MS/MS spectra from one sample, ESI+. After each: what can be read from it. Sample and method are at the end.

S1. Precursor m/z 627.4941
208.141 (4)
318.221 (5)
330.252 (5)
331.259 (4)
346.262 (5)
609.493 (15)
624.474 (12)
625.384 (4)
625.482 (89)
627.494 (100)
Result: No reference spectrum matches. Tentative formulas, best first: C35H67N2O7+, score 0.15. Retention time: 740 s.

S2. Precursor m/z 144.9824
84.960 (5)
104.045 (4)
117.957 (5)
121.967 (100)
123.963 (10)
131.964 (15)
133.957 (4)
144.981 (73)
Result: Likely inorganic or metal-containing ion. Retention time: 743 s.

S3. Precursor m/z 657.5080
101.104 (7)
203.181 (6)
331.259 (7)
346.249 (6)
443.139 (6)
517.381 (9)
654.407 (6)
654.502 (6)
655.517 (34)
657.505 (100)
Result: Tentative composition C39H70NaO6+. A better scan would help confirm this. Retention time: 744 s.

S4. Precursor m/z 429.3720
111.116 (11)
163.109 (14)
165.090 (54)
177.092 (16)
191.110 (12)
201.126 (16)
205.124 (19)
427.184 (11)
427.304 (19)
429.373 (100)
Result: Tentative composition C29H49O2+. Retention time: 761 s.

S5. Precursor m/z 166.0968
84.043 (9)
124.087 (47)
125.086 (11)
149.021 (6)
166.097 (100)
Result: Tentative composition C8H12N3O+. Retention time: 763 s.
Annotated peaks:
  124.087 = C6H10N3+
  166.097 = C8H12N3O+ (precursor)

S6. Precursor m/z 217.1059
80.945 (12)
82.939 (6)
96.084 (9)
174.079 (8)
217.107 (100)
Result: Likely inorganic or metal-containing ion. A better scan would help confirm this. Retention time: 766 s.

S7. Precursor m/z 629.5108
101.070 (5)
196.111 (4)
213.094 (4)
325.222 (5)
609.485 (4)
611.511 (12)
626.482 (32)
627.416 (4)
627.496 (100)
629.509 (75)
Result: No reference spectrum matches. Tentative formulas, best first: C35H69N2O7+, score 0.15. Low-mass fragments fit 101.070 C4H9N2O+. Retention time: 769 s.

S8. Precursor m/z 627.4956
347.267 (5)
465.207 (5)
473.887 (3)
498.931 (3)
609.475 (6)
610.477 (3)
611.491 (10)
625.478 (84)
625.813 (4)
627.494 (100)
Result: Tentative composition C38H68NaO5+. A better scan would help confirm this. Retention time: 770 s.

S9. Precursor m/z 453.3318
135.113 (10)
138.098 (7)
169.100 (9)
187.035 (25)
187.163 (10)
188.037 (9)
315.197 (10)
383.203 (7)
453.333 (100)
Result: Tentative composition C28H46NaO3+. This ion alone may not settle the call. Retention time: 772 s.

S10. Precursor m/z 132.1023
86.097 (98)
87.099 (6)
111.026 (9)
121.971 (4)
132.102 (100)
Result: Tentatively Leucine, CC(C)CC(N)C(=O)O or a related isomer (C6H13NO2, [M+H]+). Class: Carboxylic acids and derivatives. Retention time: 773 s.
Candidates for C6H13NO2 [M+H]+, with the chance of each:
  Leucine, CC(C)CC(N)C(=O)O (0.64)
  Isoleucine, CCC(C)C(N)C(=O)O (0.06)
  not listed (0.30)
Annotated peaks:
  86.097 = C5H12N+
  132.102 = C6H14NO2+ (precursor)

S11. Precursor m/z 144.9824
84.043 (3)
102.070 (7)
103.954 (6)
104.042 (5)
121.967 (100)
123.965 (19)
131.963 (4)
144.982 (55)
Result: Likely inorganic or metal-containing ion. Retention time: 775 s.

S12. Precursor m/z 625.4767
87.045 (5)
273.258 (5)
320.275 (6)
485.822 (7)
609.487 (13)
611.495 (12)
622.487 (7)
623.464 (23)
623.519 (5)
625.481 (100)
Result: Ion formula C38H66NaO5+; adduct and structure open. This ion alone may not settle the call. Retention time: 776 s.

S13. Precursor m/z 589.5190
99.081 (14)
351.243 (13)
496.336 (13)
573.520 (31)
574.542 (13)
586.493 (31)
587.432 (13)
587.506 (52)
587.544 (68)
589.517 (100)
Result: Tentative composition C38H69O4+. A better scan would help confirm this. Retention time: 791 s.

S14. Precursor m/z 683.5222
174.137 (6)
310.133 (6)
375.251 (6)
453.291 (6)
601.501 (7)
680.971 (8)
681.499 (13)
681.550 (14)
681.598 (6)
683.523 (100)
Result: Tentative composition C43H71O6+. A better scan would help confirm this. Retention time: 795 s.

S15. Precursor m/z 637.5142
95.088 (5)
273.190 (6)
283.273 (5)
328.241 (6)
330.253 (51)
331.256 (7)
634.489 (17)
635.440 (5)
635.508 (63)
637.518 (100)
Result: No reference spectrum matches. Formula: undetermined. Retention time: 800 s.

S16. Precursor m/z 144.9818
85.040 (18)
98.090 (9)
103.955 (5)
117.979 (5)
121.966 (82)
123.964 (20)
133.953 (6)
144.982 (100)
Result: Likely inorganic or metal-containing ion. Retention time: 810 s.

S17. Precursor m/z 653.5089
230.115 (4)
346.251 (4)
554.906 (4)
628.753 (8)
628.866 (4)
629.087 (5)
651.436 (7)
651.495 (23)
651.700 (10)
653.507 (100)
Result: Tentative composition C40H70NaO5+. This ion alone may not settle the call. Retention time: 816 s.

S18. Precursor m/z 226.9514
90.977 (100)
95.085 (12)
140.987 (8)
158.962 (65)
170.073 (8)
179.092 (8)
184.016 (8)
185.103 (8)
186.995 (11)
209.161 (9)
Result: Likely salt cluster ion: C3HO4F3Na3+. A better scan would help confirm this. Retention time: 817 s.

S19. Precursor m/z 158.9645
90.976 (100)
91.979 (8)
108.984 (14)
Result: Likely salt cluster ion: C2H2O4Na3+. Retention time: 818 s.

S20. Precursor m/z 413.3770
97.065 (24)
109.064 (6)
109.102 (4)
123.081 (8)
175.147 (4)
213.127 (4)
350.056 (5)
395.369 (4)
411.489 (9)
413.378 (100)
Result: Tentative composition C29H49O+. Class: Steroids and steroid derivatives. Retention time: 818 s.
Candidates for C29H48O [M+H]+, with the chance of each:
  CC(C)C(C)CCC(C)C1CCC2C3C(C)CC4=CC(=O)CCC4(C)C3CCC12C (0.06)
  CCC(CCC(C)C1CCC2C3CC=C4C(=O)CCCC4(C)C3CCC12C)C(C)C (0.04)
  not listed (0.90)
Annotated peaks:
  97.065 = C6H9O+
  109.064 = C7H9O+
  109.102 = C8H13+
  123.081 = C8H11O+
  175.147 = C13H19+
  395.369 = C29H47+
  413.378 = C29H49O+ (precursor)

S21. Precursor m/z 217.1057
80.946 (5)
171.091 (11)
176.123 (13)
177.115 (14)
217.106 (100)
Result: Likely inorganic or metal-containing ion. A better scan would help confirm this. Retention time: 839 s.

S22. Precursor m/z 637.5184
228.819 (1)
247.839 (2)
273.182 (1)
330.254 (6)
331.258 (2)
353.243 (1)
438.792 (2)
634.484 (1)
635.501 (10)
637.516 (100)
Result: Tentative composition C40H70NaO4+. This ion alone may not settle the call. Retention time: 840 s.

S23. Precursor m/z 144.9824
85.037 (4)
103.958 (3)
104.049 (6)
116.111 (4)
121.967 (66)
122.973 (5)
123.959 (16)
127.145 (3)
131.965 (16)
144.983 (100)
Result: Likely inorganic or metal-containing ion. Retention time: 842 s.

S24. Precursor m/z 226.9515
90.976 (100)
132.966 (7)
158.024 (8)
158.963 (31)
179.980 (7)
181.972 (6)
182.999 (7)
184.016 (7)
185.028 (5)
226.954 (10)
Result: Likely salt cluster ion: C3HO4F3Na3+. A better scan would help confirm this. Retention time: 842 s.

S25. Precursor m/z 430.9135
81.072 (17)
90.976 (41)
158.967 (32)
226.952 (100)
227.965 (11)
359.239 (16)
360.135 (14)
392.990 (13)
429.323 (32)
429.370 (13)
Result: Likely inorganic or metal-containing ion. Retention time: 846 s.

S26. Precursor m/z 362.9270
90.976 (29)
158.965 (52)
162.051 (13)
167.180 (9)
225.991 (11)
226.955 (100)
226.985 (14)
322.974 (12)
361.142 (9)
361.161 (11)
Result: Likely inorganic or metal-containing ion. Retention time: 847 s.

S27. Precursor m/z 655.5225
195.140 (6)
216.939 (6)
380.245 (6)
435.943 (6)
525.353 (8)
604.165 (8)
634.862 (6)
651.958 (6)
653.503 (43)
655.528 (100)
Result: Tentative composition C40H72NaO5+. A better scan would help confirm this. Retention time: 858 s.

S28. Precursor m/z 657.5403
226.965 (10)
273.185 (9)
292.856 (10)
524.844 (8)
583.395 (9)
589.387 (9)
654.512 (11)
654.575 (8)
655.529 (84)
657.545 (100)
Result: Tentative composition C46H73S+. A better scan would help confirm this. Retention time: 862 s.

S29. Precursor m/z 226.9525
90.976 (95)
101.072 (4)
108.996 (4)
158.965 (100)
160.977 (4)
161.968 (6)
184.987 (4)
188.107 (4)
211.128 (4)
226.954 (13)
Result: Likely inorganic or metal-containing ion. Retention time: 871 s.

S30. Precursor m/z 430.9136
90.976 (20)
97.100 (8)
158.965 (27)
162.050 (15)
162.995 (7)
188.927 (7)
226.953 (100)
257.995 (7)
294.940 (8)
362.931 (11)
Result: Likely inorganic or metal-containing ion. Retention time: 873 s.

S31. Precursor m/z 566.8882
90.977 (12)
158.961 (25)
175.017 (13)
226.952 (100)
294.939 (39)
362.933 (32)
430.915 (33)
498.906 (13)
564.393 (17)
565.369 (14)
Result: Likely inorganic or metal-containing ion. A better scan would help confirm this. Retention time: 873 s.

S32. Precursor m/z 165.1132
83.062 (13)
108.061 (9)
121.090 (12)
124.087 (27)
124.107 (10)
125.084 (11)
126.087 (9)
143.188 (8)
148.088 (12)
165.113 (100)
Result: Tentative composition C8H13N4+. Retention time: 876 s.

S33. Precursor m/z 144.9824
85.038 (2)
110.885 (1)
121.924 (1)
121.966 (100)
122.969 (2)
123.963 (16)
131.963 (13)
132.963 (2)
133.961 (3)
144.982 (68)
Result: Likely inorganic or metal-containing ion. Retention time: 877 s.

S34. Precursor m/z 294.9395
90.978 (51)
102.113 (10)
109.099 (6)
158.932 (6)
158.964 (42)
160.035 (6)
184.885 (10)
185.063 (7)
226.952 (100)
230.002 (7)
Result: Likely salt cluster ion: C4O4F6Na3+. Retention time: 878 s.

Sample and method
Organism or sample type: Mus musculus
Instrument: maXis
Genotype: Iga knockout
Strain: C57Bl/6
Material: feces
Health: NASH, obesity, HCC, no IgA, ABX
Antibiotics: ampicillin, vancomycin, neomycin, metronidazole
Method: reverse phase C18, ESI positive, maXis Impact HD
Treatment: high-fat diet
Extract: ethanol-water (9:1)
Time: 11 months
Data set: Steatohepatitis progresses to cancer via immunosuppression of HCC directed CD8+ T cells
